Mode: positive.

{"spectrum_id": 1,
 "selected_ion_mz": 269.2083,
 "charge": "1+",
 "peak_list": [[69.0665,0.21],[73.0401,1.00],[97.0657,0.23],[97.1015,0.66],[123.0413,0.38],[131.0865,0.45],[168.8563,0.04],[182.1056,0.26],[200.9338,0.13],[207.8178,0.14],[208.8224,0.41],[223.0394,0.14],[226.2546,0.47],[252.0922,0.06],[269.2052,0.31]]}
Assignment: Unknown.

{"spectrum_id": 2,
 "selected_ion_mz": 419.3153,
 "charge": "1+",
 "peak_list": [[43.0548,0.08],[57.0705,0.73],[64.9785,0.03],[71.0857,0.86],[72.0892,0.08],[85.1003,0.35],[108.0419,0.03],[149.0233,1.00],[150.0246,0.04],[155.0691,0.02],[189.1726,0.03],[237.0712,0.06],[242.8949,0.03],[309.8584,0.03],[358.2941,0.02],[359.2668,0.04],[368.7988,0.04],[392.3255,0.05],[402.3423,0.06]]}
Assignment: Formula candidates: C26H43O4+ (score 0.84, explains 58%). Top candidate: [M+H]+ of C26H42O4. Under C26H43O4+: assigned ions: 149.0233 C8H5O3+, 85.1003 C6H13+, 71.0857 C5H11+, 57.0705 C4H9+, 43.0548 C3H7+. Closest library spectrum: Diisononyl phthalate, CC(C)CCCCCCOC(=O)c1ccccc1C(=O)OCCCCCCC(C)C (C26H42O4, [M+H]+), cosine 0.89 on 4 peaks; too weak to name it.

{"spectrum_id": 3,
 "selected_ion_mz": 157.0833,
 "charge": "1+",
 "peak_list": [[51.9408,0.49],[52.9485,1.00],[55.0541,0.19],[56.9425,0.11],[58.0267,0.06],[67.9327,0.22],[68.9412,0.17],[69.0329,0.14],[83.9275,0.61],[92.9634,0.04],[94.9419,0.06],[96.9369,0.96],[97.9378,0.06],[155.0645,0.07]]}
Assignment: Likely inorganic or metal-containing ion. Confidence 0.80.

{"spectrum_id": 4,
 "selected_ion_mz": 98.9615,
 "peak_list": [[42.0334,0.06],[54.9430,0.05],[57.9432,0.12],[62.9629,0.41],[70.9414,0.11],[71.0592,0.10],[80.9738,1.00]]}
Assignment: Likely inorganic or metal-containing ion. Confidence 0.80.

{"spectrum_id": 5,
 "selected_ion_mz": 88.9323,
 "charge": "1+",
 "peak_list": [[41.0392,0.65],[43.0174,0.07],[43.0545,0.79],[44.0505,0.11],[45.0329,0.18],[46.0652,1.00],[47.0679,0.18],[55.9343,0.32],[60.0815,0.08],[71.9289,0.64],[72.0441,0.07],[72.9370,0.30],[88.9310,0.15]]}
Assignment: Likely iron adduct ion: FeHO2+. Confidence 0.97.

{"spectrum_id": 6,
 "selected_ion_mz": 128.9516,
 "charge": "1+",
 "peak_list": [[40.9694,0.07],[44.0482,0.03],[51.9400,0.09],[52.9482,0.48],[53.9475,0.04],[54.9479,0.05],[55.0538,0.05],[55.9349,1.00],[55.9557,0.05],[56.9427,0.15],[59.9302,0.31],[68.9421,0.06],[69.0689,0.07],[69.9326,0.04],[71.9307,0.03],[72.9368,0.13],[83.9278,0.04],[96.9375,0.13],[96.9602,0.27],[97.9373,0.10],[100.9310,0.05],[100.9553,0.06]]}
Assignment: Likely inorganic or metal-containing ion. Confidence 0.80.

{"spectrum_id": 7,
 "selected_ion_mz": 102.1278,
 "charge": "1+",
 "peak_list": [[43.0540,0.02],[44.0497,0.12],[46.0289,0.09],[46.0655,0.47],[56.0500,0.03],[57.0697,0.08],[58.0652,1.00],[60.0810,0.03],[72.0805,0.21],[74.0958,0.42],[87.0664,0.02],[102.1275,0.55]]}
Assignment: Likely Triethylamine, CCN(CC)CC (C6H15N, [M+H]+). Likely class: Organonitrogen compounds. Confidence 0.80.
Chance of each structure for C6H15N [M+H]+: Triethylamine, CCN(CC)CC (80%) | not listed (20%)
Peaks: 44.0497: C2H6N+ loss of C4H10 | 46.0655: C2H8N+ loss of C4H8 | 57.0697: C4H9+ loss of C2H7N | 58.0652: C3H8N+ loss of C3H8 | 72.0805: C4H10N+ loss of C2H6 | 74.0958: C4H12N+ loss of C2H4 | 102.1275: precursor

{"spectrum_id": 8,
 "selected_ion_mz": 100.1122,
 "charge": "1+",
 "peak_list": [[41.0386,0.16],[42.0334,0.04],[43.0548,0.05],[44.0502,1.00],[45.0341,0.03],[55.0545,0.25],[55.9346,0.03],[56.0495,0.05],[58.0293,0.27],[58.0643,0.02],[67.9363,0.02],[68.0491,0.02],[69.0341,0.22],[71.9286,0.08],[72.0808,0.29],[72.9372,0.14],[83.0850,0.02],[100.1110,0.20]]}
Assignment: Best ion formula, uncertain: C6H14N+. The call may need more than this one scan. Confidence 0.84.
Chance of each structure for C6H13N [M+H]+: CC1CCCCN1 (9%) | Cyclohexylamine, NC1CCCCC1 (5%) | not listed (86%)
Peaks: 41.0386: C3H5+ loss of C3H9N | 43.0548: C3H7+ loss of C3H7N | 44.0502: C2H6N+ loss of C4H8 | 55.0545: C4H7+ loss of C2H7N | 56.0495: C3H6N+ loss of C3H8 | 72.0808: C4H10N+ loss of C2H4 | 100.1110: precursor

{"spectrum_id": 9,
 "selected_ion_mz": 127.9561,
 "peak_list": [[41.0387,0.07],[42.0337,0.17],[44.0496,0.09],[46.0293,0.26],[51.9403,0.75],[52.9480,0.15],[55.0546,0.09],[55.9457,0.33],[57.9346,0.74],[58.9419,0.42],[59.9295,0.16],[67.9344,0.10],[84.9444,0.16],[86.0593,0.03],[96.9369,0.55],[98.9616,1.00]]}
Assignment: Likely inorganic or metal-containing ion. Confidence 0.80.

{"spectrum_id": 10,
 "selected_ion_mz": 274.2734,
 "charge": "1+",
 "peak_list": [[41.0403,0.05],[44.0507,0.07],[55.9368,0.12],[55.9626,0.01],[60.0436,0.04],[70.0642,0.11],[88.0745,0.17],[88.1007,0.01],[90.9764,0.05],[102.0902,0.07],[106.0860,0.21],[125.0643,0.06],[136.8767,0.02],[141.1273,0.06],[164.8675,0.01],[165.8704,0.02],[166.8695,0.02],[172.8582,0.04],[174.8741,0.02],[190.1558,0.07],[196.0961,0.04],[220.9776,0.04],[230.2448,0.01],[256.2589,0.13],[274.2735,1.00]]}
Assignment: Composition C16H36NO2+; not identified further.

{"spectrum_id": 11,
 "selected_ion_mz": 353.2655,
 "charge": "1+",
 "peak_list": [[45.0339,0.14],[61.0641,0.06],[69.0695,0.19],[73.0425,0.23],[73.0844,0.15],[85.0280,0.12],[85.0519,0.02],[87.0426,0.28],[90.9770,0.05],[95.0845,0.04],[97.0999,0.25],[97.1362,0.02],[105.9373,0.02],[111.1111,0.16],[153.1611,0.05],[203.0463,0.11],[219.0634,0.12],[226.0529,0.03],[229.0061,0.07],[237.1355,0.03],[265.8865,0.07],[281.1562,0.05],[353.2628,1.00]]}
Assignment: Small ions: 85.0280 C4H5O2+, 69.0695 C5H9+, 61.0641 C3H9O+, 45.0339 C2H5O+.

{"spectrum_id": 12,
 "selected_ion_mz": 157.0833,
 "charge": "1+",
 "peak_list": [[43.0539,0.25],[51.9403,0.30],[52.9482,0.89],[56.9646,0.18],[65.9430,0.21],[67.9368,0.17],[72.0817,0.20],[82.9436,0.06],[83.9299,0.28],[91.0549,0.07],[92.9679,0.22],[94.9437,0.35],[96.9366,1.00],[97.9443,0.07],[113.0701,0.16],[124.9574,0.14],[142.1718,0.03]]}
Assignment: Likely inorganic or metal-containing ion. Confidence 0.80.

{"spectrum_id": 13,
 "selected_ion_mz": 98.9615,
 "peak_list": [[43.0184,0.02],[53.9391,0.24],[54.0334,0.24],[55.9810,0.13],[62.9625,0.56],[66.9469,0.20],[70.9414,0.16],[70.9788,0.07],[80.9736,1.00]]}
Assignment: Likely inorganic or metal-containing ion. Confidence 0.80.

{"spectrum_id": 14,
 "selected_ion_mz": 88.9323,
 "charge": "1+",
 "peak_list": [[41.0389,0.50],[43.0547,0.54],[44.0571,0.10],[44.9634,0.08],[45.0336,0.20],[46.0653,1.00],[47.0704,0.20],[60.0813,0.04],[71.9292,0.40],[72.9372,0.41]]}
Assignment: Likely iron adduct ion: FeHO2+. Confidence 0.97.

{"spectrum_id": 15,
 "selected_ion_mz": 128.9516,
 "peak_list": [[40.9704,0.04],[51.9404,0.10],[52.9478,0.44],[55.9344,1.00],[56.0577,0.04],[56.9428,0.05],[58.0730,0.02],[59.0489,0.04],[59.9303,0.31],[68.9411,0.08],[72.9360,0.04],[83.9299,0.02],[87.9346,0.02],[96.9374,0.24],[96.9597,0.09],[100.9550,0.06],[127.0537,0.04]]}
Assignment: Likely inorganic or metal-containing ion. Confidence 0.80.

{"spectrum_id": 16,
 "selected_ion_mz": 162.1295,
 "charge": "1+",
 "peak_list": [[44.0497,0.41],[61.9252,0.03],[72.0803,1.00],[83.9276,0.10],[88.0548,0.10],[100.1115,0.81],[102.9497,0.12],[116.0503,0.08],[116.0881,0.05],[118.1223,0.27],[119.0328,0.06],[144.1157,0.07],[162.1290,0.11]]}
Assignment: Small ions: 100.1115 C6H14N+, 72.0803 C4H10N+, 44.0497 C2H6N+.

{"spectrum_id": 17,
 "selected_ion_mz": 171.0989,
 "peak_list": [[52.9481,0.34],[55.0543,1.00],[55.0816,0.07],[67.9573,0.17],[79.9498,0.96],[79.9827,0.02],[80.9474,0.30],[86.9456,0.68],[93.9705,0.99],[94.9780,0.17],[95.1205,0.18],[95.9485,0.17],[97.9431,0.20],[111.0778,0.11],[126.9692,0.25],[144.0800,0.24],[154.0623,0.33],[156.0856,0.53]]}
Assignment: Precursor loses C2H4O2 to 111.0778.

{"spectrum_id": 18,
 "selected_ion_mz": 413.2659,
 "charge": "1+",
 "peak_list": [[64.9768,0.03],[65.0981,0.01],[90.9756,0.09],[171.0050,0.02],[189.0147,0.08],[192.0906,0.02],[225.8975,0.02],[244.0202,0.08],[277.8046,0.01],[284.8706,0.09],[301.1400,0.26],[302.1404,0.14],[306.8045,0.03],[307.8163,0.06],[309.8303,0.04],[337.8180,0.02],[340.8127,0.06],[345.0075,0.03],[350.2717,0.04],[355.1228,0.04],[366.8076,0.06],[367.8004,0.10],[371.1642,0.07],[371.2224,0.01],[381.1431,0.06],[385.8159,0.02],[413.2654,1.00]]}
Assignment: Tentatively Dioctyl Phthalate, CCCCCCCCOC(=O)c1ccccc1C(=O)OCCCCCCCC or a related isomer (C24H38O4, [M+Na]+).

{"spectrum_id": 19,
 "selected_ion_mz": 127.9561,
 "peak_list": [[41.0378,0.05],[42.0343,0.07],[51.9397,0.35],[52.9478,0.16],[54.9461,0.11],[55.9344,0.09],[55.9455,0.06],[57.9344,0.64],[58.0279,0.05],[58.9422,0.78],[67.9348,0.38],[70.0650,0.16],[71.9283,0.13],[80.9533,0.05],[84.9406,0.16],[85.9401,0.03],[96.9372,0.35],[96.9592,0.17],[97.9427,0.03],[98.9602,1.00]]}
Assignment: Likely inorganic or metal-containing ion. Confidence 0.80.

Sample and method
Organism: Homo sapiens
MS platform: 6545 Q-TOF LC/MS
Data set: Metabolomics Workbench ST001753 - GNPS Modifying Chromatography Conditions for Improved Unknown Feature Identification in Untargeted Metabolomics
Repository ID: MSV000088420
